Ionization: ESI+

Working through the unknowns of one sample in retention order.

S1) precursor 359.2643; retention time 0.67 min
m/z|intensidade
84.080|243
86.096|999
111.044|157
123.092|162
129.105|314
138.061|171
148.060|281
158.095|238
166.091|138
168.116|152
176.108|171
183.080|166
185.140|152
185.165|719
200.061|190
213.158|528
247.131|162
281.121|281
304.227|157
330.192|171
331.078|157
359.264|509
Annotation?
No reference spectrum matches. Formula: undetermined. Small ions: 111.044 C6H7O2+, 84.080 C5H10N+.

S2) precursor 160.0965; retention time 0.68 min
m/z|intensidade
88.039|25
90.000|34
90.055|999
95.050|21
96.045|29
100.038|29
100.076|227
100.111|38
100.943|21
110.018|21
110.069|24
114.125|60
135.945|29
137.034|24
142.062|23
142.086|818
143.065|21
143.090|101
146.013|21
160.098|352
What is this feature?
Ion C7H14NO3+, likely [M+H]+ of C7H13NO3; structure open. Confidence 0.89.
Candidates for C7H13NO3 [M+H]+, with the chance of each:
- 10% 2-(2-methylpropanoylamino)propanoic acid, CC(C)C(=O)NC(C)C(=O)O
- 4% CC(C)C(=O)NCCC(=O)O
- 86% not listed
Peak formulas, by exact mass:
- 90.055: C3H8NO2+ (C4H6O lost)
- 100.076: C5H10NO+ (C2H4O2 lost)
- 142.086: C7H12NO2+ (H2O lost)
- 160.098: C7H14NO3+ precursor

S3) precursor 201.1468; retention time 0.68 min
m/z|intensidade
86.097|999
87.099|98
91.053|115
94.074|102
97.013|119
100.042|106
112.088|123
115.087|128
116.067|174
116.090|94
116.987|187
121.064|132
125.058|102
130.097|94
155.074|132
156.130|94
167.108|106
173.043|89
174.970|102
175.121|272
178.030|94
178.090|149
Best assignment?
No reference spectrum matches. Formula: undetermined.

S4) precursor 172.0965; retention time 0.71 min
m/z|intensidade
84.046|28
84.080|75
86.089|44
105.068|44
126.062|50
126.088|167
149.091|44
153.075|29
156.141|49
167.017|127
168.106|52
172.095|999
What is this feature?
Ion C8H14NO3+, likely [M+H]+ of C8H13NO3; structure open.

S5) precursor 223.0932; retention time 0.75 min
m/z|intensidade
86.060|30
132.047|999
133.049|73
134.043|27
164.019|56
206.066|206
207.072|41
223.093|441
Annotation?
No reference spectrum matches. Candidate ion formulas, none certain: C8H19N2OS2+ 0.85. The first would be C8H18N2OS2 as [M+H]+. If C8H19N2OS2+: assigned ions: 206.066 C8H16NOS2+, 164.019 C5H10NOS2+, 132.047 C5H10NOS+. Mass differences fit NH3 to 206.066.

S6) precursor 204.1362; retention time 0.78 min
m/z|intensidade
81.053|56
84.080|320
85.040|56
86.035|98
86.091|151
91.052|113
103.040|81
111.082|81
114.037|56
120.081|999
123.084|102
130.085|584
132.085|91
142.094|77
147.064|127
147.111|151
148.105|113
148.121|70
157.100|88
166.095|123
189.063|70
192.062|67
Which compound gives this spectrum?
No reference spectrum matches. Formula: undetermined. Small ions: 157.100 C12H13+, 120.081 C8H10N+, 84.080 C5H10N+.

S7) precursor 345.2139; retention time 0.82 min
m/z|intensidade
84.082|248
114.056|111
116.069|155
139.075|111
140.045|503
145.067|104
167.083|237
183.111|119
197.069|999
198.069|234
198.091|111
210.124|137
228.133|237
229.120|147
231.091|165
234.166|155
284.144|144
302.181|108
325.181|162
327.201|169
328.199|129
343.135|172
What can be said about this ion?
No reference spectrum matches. Formula: undetermined. Small ions: 140.045 C5H6N3O2+.

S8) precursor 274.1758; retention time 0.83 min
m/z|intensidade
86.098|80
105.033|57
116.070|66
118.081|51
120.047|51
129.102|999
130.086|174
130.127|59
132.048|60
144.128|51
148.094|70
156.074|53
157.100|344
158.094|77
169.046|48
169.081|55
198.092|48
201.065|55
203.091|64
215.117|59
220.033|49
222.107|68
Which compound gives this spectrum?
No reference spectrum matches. Formula: undetermined. Small ions: 129.102 C6H13N2O+, 116.070 C5H10NO2+.

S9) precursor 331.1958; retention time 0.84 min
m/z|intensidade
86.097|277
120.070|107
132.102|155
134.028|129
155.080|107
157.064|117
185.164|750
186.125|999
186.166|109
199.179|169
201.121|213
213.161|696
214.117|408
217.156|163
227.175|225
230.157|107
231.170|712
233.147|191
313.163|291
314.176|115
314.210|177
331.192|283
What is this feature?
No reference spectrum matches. Formula: undetermined. Small ions: 132.102 C6H14NO2+.

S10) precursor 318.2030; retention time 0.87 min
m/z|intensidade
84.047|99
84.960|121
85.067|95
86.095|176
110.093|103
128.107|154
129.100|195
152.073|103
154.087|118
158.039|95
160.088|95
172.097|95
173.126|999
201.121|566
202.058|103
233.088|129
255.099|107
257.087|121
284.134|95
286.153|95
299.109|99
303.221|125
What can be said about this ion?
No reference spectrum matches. Formula: undetermined. Small ions: 172.097 C8H14NO3+, 154.087 C8H12NO2+, 128.107 C7H14NO+.

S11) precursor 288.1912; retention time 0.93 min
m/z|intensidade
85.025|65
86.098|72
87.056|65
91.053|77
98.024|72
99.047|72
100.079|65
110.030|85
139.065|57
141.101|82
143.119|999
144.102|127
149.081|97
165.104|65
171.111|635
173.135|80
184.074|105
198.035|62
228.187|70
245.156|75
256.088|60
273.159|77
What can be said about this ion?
Ion formula probably C13H26N3O4+. Confidence 0.57.
Candidates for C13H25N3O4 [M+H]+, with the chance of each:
- 21% Gly-Ile-Val, CCC(C)C(NC(=O)CN)C(=O)NC(C(=O)O)C(C)C
- 11% Gly-Leu-Val, CC(C)CC(NC(=O)CN)C(=O)NC(C(=O)O)C(C)C
- 3% Leu-Gly-Val, CC(C)CC(N)C(=O)NCC(=O)NC(C(=O)O)C(C)C
- 65% not listed
Peak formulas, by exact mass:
- 87.056: C3H7N2O+
- 91.053: C7H7+ (C6H19N3O4 lost)
- 98.024: C4H4NO2+ (C9H22N2O2 lost)
- 141.101: C7H13N2O+ (C6H13NO3 lost)
- 143.119: C7H15N2O+ (C6H11NO3 lost)
- 144.102: C7H14NO2+ (C6H12N2O2 lost)
- 149.081: C6H13O4+ (C7H13N3 lost)
- 184.074: C9H12O4+•

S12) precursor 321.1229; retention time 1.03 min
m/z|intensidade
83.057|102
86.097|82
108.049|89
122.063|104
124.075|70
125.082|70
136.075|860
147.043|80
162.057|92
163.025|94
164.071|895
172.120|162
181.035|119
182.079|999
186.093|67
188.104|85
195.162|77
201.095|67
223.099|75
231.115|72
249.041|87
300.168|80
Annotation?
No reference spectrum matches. Formula: undetermined. Small ions: 125.082 C5H9N4+, 124.075 C7H10NO+, 86.097 C5H12N+.

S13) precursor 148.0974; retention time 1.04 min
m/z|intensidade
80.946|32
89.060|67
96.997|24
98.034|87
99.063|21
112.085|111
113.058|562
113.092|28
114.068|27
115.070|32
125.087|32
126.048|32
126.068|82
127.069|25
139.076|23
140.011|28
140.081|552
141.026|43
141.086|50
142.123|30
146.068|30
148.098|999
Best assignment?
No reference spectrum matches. Formula: undetermined. Small ions: 89.060 C4H9O2+.

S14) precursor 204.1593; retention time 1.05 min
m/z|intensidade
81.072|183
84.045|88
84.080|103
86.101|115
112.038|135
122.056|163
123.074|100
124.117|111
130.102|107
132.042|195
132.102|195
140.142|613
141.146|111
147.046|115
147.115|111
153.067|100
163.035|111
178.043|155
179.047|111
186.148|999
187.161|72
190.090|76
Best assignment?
Ion formula C10H22NO3+; adduct and structure open.

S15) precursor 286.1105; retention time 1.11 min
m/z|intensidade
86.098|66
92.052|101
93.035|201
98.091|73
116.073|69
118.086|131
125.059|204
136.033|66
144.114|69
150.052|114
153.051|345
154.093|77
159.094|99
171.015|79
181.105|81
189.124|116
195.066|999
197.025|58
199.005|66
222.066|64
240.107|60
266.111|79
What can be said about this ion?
Ion formula probably C13H20NO4S+. Confidence 0.55.
Peak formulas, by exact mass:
- 92.052: C3H10NS+ (C10H10O4 lost)
- 118.086: C5H12NO2+ (C8H8O2S lost)
- 181.105: C11H17S+ (C2H3NO4 lost)
- 195.066: C10H11O4+ (C3H9NS lost)
- 199.005: C8H7O4S+ (C5H13N lost)
